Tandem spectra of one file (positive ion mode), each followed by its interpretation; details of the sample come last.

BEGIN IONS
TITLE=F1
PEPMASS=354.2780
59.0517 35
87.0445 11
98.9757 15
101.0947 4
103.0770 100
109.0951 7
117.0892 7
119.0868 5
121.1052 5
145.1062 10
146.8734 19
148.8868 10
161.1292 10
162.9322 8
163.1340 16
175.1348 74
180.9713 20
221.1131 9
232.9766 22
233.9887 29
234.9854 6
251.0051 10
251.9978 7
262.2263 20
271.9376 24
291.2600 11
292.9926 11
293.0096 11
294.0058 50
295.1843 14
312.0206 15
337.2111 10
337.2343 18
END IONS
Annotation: Low-mass fragments fit 163.1340 C8H19O3+, 87.0445 C4H7O2+. Retention time: 0.9 min.

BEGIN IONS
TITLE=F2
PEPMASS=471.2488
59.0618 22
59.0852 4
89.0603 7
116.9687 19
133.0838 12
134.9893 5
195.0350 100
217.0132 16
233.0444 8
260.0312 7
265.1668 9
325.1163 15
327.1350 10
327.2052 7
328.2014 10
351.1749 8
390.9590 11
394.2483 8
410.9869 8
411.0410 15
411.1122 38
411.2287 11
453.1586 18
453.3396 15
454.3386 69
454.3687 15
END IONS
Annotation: Losses from the precursor: C2H4O2 to 411.2287. Low-mass fragments fit 89.0603 C4H9O2+. Retention time: 1.0 min.

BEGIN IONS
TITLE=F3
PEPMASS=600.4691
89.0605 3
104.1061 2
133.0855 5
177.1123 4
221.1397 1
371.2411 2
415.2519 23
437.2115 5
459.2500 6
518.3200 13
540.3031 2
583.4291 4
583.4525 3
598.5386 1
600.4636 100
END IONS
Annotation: Low-mass fragments fit 104.1061 C5H14NO+, 89.0605 C4H9O2+. Retention time: 1.7 min.

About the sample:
Organism or sample type: Homo sapiens
Run details: material: fasted plasma; clinical group: healthy control; method: positive mode QTOF
Dataset: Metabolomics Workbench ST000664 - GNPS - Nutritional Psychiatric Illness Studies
